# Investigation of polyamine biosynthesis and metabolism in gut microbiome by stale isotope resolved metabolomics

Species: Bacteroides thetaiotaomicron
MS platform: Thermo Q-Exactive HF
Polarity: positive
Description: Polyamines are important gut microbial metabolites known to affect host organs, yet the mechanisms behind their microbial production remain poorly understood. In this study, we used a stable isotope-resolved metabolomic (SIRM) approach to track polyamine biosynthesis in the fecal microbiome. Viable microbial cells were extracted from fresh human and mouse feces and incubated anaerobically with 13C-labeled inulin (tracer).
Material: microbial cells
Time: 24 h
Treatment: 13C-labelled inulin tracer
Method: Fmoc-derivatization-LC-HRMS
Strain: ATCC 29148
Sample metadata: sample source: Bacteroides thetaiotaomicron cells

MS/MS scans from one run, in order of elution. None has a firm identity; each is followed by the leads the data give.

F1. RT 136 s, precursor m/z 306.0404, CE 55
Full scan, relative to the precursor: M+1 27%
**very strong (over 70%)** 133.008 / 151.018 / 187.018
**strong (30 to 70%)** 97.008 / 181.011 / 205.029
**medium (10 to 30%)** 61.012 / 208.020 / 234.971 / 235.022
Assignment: Unknown.

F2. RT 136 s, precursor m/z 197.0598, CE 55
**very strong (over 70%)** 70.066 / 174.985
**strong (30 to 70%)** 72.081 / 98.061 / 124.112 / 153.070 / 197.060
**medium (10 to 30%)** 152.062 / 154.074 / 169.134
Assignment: Neutral losses: CO2 to 153.070. Fragments with one fitting formula: 72.081 C4H10N+, 70.066 C4H8N+. The spectrum may be mixed.

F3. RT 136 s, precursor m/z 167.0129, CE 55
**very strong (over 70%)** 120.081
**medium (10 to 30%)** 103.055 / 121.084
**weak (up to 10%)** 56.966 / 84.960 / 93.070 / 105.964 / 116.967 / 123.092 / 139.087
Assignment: No annotation.

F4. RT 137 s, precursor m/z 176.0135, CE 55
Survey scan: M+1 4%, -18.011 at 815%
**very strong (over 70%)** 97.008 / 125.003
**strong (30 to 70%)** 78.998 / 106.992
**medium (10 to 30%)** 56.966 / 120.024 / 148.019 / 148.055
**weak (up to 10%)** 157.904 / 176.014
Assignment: Neutral losses: CO to 148.019.

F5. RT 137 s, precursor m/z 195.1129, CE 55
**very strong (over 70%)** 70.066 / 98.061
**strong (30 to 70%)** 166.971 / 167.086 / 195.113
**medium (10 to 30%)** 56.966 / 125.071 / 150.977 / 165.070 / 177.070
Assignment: Best ion formula, uncertain: C10H15N2O2+. The spectrum may be mixed.

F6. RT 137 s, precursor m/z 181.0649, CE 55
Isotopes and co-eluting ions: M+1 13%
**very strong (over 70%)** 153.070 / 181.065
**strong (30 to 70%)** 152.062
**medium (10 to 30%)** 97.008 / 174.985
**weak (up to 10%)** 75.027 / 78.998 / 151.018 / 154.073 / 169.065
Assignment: Likely formula C13H8O ([M+H]+, ion C13H9O+). Estimated probability 0.81.
Annotated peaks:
152.062: C12H8+•
153.070: C12H9+ (loss of CO)
181.065: C13H9O+ (precursor)
Ranked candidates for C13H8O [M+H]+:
Fluorenone, O=C1c2ccccc2-c2ccccc21 0.42
Phenalen-1-one, O=C1C=Cc2cccc3cccc1c23 0.06
none of these 0.52

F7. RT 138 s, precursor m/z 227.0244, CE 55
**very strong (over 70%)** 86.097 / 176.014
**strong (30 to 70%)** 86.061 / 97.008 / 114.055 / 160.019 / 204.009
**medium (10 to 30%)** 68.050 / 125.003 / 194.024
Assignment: Fragments with one fitting formula: 68.050 C4H6N+. The spectrum may be mixed.

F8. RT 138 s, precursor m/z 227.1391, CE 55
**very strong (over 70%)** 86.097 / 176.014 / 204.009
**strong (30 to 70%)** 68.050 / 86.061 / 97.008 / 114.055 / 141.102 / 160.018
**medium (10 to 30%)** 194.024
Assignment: Likely formula C11H18N2O3 ([M+H]+, ion C11H19N2O3+). Some main peaks are unassigned, so the spectrum may be mixed. The spectrum may be mixed.
